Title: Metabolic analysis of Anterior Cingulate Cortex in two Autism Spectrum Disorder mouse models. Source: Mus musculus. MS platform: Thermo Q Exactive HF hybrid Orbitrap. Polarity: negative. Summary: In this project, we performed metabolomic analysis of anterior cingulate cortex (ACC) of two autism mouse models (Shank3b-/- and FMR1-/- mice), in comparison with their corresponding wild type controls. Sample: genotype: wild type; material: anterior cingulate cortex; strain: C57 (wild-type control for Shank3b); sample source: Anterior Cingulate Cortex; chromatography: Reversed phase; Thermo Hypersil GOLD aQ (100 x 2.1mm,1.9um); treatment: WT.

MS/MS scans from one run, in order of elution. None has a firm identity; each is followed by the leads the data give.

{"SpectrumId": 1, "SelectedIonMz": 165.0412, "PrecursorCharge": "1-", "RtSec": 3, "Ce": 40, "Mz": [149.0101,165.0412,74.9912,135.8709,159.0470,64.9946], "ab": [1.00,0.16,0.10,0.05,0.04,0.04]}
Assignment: Ion formula probably C5H9O6-.
Peaks:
  149.0101 C4H5O6- loss of CH4
  165.0412 C5H9O6- (precursor)
Candidates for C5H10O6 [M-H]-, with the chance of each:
  Xylonic acid, O=C(O)C(O)C(O)C(O)CO (26%)
  none of these (74%)

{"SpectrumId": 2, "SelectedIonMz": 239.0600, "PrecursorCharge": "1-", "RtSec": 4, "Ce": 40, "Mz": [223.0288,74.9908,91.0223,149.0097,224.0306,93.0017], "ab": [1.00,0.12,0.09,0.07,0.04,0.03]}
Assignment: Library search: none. Ranked ion formulas (unconfirmed): C8H15O6S- 0.90; C11H12ClN2O2- 0.10. The first would be C8H16O6S as [M-H]-. Under C8H15O6S-: fragment formulas: 223.0288 C7H11O6S-, 149.0097 C4H5O6-, 91.0223 C3H7OS-, 74.9908 C2H3OS-.

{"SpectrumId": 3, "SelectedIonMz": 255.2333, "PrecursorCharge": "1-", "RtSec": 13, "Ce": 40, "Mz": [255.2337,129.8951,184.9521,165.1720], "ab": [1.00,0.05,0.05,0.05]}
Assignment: Ion formula probably C16H31O2-.

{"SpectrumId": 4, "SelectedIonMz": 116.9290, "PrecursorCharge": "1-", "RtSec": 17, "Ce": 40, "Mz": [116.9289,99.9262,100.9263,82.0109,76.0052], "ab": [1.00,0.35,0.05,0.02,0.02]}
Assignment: Likely inorganic or metal-containing ion.

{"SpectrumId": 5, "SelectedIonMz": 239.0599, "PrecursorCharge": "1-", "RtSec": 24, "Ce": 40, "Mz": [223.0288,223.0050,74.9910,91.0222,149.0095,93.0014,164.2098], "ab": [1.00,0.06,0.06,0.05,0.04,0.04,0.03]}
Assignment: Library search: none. Ranked ion formulas (unconfirmed): C8H15O6S- 0.84; C11H12ClN2O2- 0.15. The first would be C8H16O6S as [M-H]-. Under C8H15O6S-: fragment formulas: 223.0288 C7H11O6S-, 149.0095 C4H5O6-, 91.0222 C3H7OS-, 74.9910 C2H3OS-.

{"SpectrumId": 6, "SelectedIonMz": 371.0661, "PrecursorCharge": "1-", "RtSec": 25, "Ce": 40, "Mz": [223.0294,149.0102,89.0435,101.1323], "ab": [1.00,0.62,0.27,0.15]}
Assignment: Likely inorganic or metal-containing ion. This scan alone may not settle the call.

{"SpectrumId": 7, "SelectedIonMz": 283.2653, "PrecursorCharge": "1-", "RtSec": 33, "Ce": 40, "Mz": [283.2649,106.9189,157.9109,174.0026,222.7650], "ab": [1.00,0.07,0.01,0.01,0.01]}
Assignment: The ion is C18H35O2-.

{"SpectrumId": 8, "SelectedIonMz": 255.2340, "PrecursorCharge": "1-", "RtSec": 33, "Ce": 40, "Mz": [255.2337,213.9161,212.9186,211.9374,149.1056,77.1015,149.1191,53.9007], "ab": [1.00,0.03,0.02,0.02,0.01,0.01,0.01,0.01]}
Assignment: Ion formula probably C16H31O2-.

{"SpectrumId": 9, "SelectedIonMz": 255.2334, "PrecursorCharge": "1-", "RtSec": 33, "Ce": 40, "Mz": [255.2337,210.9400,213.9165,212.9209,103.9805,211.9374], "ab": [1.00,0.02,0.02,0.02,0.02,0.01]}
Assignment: Ion formula probably C16H31O2-. This scan alone may not settle the call.

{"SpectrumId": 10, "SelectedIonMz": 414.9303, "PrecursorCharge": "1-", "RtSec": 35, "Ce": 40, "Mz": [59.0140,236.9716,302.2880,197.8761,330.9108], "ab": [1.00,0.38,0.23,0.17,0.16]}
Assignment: Likely inorganic or metal-containing ion. This scan alone may not settle the call.

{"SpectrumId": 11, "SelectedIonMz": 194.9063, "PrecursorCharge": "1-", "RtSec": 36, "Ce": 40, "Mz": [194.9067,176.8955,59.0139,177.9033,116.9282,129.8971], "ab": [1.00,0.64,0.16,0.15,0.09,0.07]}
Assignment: Likely inorganic or metal-containing ion.

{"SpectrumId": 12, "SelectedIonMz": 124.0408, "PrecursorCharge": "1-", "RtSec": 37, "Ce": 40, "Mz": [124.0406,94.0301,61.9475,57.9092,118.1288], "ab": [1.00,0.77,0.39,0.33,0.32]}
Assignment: Likely formula C6H7NO2 ([M-H]-, ion C6H6NO2-).

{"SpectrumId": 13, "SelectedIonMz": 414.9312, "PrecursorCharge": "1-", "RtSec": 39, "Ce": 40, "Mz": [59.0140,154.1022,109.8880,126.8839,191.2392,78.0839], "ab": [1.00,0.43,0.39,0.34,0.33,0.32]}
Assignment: Likely inorganic or metal-containing ion. This scan alone may not settle the call.

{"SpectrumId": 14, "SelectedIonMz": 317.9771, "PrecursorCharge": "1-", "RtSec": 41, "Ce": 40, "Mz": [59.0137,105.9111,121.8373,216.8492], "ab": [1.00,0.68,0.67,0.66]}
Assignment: Likely inorganic or metal-containing ion.

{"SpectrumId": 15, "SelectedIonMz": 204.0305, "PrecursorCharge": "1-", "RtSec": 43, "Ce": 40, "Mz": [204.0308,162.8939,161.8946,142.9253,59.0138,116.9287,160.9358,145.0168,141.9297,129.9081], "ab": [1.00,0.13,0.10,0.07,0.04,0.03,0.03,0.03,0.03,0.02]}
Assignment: Likely inorganic or metal-containing ion.

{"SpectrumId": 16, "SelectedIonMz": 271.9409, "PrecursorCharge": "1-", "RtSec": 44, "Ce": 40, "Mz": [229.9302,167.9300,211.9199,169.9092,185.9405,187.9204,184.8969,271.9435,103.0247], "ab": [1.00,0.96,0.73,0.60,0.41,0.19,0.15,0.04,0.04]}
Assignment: Likely inorganic or metal-containing ion.

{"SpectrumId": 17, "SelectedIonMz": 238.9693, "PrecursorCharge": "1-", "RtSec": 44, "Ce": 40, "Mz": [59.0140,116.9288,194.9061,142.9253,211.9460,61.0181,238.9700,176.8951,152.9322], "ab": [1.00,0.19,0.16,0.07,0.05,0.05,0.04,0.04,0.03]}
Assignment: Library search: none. Ranked ion formulas (unconfirmed): C6H7O6S2- 0.28.

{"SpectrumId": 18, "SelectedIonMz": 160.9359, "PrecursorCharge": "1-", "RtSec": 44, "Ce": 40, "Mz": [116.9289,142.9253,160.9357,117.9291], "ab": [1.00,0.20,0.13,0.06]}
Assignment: Likely inorganic or metal-containing ion.

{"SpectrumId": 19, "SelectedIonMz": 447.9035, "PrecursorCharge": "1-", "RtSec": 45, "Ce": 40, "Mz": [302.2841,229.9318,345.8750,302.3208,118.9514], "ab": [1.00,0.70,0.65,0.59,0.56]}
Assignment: Likely inorganic or metal-containing ion. This scan alone may not settle the call.
